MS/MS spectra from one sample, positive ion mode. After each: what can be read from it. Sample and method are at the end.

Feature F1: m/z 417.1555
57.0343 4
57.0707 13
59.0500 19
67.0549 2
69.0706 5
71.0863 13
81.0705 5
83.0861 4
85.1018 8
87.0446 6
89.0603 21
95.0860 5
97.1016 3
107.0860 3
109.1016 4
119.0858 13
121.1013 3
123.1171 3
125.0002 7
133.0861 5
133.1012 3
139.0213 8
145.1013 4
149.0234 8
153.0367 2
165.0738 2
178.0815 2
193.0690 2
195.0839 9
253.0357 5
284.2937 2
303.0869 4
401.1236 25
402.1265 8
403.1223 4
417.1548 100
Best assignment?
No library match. Formula: undetermined. By mass alone: 123.1171 C9H15+, 121.1013 C9H13+, 119.0858 C9H11+, 109.1016 C8H13+, 107.0860 C8H11+, 97.1016 C7H13+, 95.0860 C7H11+, 89.0603 C4H9O2+, 87.0446 C4H7O2+, 85.1018 C6H13+, 83.0861 C6H11+, 81.0705 C6H9+, 71.0863 C5H11+, 69.0706 C5H9+, 67.0549 C5H7+, 59.0500 C3H7O+, 57.0707 C4H9+, 57.0343 C3H5O+. Often a marker: 89.0603 (polyethylene glycol unit); isomers are possible. Retention 40.3 min.

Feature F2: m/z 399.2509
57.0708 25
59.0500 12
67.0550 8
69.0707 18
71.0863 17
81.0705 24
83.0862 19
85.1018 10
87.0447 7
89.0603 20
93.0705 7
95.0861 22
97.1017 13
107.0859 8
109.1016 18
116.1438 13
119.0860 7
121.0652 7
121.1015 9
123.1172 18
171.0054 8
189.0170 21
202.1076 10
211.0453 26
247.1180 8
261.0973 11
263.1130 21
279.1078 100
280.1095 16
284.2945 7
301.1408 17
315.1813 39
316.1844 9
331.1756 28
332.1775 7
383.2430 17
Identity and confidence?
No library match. Formula: undetermined. By mass alone: 123.1172 C9H15+, 121.1015 C9H13+, 121.0652 C8H9O+, 119.0860 C9H11+, 116.1438 C7H18N+, 109.1016 C8H13+, 107.0859 C8H11+, 97.1017 C7H13+, 95.0861 C7H11+, 93.0705 C7H9+, 89.0603 C4H9O2+, 87.0447 C4H7O2+, 85.1018 C6H13+, 83.0862 C6H11+, 81.0705 C6H9+, 71.0863 C5H11+, 69.0707 C5H9+, 67.0550 C5H7+, 59.0500 C3H7O+. Often a marker: 89.0603 (polyethylene glycol unit); isomers are possible. Retention 40.4 min.

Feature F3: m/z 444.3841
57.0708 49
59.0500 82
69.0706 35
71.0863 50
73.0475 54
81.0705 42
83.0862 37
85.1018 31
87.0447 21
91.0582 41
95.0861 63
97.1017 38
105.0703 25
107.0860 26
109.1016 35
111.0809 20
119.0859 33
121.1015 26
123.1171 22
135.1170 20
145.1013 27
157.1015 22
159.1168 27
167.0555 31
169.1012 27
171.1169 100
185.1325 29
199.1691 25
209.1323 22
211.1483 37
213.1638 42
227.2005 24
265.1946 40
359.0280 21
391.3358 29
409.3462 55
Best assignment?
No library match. Formula: undetermined. By mass alone: 157.1015 C12H13+, 135.1170 C10H15+, 123.1171 C9H15+, 121.1015 C9H13+, 119.0859 C9H11+, 111.0809 C7H11O+, 109.1016 C8H13+, 107.0860 C8H11+, 105.0703 C8H9+, 97.1017 C7H13+, 95.0861 C7H11+, 87.0447 C4H7O2+, 85.1018 C6H13+, 83.0862 C6H11+, 81.0705 C6H9+, 71.0863 C5H11+, 69.0706 C5H9+, 59.0500 C3H7O+, 57.0708 C4H9+. Retention 40.4 min.

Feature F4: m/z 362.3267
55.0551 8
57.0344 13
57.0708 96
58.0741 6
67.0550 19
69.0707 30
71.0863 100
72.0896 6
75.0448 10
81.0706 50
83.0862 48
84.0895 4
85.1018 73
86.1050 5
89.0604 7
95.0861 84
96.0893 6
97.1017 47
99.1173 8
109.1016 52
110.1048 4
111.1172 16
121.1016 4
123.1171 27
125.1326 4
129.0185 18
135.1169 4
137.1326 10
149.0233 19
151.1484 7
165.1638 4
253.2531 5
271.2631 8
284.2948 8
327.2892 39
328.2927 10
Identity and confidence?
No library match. Formula: undetermined. By mass alone: 151.1484 C11H19+, 137.1326 C10H17+, 123.1171 C9H15+, 111.1172 C8H15+, 109.1016 C8H13+, 99.1173 C7H15+, 97.1017 C7H13+, 95.0861 C7H11+, 89.0604 C4H9O2+, 85.1018 C6H13+, 83.0862 C6H11+, 81.0706 C6H9+, 75.0448 C3H7O2+, 71.0863 C5H11+, 69.0707 C5H9+, 67.0550 C5H7+, 57.0344 C3H5O+, 55.0551 C4H7+. Retention 40.5 min.

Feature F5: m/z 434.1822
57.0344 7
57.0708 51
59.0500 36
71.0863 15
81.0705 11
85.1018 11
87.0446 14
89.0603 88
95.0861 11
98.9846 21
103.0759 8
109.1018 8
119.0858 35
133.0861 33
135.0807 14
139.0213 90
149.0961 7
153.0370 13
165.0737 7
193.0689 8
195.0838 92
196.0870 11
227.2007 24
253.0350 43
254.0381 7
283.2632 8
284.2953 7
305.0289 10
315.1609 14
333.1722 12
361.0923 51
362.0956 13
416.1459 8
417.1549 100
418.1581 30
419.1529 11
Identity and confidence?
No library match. Formula: undetermined. By mass alone: 119.0858 C9H11+, 109.1018 C8H13+, 103.0759 C5H11O2+, 95.0861 C7H11+, 89.0603 C4H9O2+, 87.0446 C4H7O2+, 85.1018 C6H13+, 81.0705 C6H9+, 71.0863 C5H11+, 59.0500 C3H7O+, 57.0708 C4H9+, 57.0344 C3H5O+. Often a marker: 89.0603 (polyethylene glycol unit); isomers are possible. Retention 40.5 min.

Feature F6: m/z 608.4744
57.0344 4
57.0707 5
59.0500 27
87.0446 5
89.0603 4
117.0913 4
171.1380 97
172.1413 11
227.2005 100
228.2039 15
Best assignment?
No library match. Formula: undetermined. By mass alone: 87.0446 C4H7O2+, 59.0500 C3H7O+. Retention 40.4 min.

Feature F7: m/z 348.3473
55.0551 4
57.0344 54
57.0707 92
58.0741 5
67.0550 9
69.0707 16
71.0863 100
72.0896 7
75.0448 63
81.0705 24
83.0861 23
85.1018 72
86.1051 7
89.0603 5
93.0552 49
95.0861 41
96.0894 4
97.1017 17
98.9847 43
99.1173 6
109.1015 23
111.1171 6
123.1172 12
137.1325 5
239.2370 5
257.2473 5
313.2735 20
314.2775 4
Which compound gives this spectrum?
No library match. Formula: undetermined. By mass alone: 123.1172 C9H15+, 111.1171 C8H15+, 109.1015 C8H13+, 99.1173 C7H15+, 97.1017 C7H13+, 95.0861 C7H11+, 93.0552 C3H9O3+, 89.0603 C4H9O2+, 85.1018 C6H13+, 83.0861 C6H11+, 81.0705 C6H9+, 75.0448 C3H7O2+, 71.0863 C5H11+, 69.0707 C5H9+, 67.0550 C5H7+, 57.0707 C4H9+, 57.0344 C3H5O+. Retention 40.5 min.

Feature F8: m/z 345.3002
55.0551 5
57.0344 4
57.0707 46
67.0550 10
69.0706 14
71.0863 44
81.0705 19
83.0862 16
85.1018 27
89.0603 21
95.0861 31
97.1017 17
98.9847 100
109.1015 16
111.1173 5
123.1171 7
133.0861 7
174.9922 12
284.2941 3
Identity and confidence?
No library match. Formula: undetermined. By mass alone: 123.1171 C9H15+, 109.1015 C8H13+, 97.1017 C7H13+, 95.0861 C7H11+, 89.0603 C4H9O2+, 85.1018 C6H13+, 83.0862 C6H11+, 81.0705 C6H9+, 71.0863 C5H11+, 69.0706 C5H9+, 67.0550 C5H7+, 57.0707 C4H9+, 55.0551 C4H7+. Often a marker: 89.0603 (polyethylene glycol unit); isomers are possible. Retention 40.4 min.

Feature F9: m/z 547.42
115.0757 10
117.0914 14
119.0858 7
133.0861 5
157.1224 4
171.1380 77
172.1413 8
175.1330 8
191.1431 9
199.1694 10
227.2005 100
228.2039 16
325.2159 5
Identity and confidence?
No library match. Formula: undetermined. By mass alone: 119.0858 C9H11+, 117.0914 C6H13O2+, 115.0757 C6H11O2+. Retention 40.3 min.

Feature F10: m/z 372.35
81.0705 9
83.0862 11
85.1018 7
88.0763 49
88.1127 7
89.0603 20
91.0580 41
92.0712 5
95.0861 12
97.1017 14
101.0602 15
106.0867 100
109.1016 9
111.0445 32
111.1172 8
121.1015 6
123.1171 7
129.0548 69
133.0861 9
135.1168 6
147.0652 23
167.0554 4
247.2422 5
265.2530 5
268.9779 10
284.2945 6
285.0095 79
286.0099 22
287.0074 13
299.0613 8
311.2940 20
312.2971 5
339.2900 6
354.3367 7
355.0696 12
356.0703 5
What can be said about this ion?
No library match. Formula: undetermined. By mass alone: 123.1171 C9H15+, 121.1015 C9H13+, 111.1172 C8H15+, 111.0445 C6H7O2+, 109.1016 C8H13+, 106.0867 C4H12NO2+, 101.0602 C5H9O2+, 97.1017 C7H13+, 95.0861 C7H11+, 89.0603 C4H9O2+, 88.1127 C5H14N+, 88.0763 C4H10NO+, 85.1018 C6H13+, 83.0862 C6H11+, 81.0705 C6H9+. Often a marker: 89.0603 (polyethylene glycol unit); isomers are possible. Retention 40.5 min.

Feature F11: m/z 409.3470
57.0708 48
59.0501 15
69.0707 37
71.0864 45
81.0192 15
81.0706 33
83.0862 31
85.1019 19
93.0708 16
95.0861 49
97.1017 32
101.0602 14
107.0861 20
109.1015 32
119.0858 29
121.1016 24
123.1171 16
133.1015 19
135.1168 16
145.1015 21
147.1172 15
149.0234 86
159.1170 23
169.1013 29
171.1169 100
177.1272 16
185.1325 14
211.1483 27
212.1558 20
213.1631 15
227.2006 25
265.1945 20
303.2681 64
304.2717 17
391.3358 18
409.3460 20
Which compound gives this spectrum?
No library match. Formula: undetermined. By mass alone: 147.1172 C11H15+, 145.1015 C11H13+, 123.1171 C9H15+, 121.1016 C9H13+, 119.0858 C9H11+, 109.1015 C8H13+, 107.0861 C8H11+, 101.0602 C5H9O2+, 97.1017 C7H13+, 95.0861 C7H11+, 93.0708 C7H9+, 85.1019 C6H13+, 83.0862 C6H11+, 81.0706 C6H9+, 71.0864 C5H11+, 69.0707 C5H9+, 57.0708 C4H9+. Retention 40.4 min.

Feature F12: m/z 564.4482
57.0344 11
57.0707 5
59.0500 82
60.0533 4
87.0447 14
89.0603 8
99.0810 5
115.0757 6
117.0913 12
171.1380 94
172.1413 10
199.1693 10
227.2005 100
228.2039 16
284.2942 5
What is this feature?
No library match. Formula: undetermined. By mass alone: 117.0913 C6H13O2+, 115.0757 C6H11O2+, 89.0603 C4H9O2+, 87.0447 C4H7O2+, 59.0500 C3H7O+, 57.0707 C4H9+, 57.0344 C3H5O+. Retention 40.4 min.

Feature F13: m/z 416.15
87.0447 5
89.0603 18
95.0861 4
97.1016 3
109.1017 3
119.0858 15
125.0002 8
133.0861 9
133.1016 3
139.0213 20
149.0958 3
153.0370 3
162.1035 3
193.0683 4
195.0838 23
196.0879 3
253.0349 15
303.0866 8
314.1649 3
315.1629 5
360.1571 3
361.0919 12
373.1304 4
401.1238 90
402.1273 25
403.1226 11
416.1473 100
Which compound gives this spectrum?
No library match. Formula: undetermined. By mass alone: 119.0858 C9H11+, 89.0603 C4H9O2+, 87.0447 C4H7O2+. Often a marker: 89.0603 (polyethylene glycol unit); isomers are possible. Retention 40.4 min.

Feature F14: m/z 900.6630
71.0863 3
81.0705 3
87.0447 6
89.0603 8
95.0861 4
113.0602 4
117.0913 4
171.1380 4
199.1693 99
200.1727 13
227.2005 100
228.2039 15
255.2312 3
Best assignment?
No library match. Formula: undetermined. By mass alone: 89.0603 C4H9O2+, 87.0447 C4H7O2+. Retention 40.4 min.

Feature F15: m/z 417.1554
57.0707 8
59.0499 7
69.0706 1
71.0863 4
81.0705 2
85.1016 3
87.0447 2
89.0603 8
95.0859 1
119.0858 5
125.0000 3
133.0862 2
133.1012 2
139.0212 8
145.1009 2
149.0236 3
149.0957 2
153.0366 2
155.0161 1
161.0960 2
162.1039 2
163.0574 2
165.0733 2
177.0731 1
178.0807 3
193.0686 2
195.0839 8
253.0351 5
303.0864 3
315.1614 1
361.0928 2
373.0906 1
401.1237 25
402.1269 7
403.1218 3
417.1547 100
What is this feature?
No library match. Formula: undetermined. By mass alone: 119.0858 C9H11+, 95.0859 C7H11+, 89.0603 C4H9O2+, 87.0447 C4H7O2+, 85.1016 C6H13+, 81.0705 C6H9+, 71.0863 C5H11+, 69.0706 C5H9+, 59.0499 C3H7O+, 57.0707 C4H9+. Often a marker: 89.0603 (polyethylene glycol unit); isomers are possible. Retention 40.5 min.

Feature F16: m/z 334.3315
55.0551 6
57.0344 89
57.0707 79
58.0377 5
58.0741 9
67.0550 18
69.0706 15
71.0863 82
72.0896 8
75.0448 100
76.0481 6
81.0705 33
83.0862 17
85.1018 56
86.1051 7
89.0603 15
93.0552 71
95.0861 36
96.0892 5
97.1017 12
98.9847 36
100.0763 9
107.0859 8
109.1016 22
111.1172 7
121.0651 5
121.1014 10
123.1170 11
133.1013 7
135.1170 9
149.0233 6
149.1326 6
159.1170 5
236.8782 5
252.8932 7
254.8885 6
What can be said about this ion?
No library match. Formula: undetermined. By mass alone: 123.1170 C9H15+, 121.1014 C9H13+, 111.1172 C8H15+, 109.1016 C8H13+, 107.0859 C8H11+, 100.0763 C5H10NO+, 97.1017 C7H13+, 95.0861 C7H11+, 93.0552 C3H9O3+, 89.0603 C4H9O2+, 85.1018 C6H13+, 83.0862 C6H11+, 81.0705 C6H9+, 75.0448 C3H7O2+, 71.0863 C5H11+, 69.0706 C5H9+, 67.0550 C5H7+, 57.0707 C4H9+, 57.0344 C3H5O+, 55.0551 C4H7+. Retention 40.5 min.

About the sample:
Source: Theonella swinhoei
Acquired on: Q Exactive
Preparation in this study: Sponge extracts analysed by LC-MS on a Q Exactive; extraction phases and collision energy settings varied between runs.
Data set: Theonella swinhoei (white chemotype)
Repository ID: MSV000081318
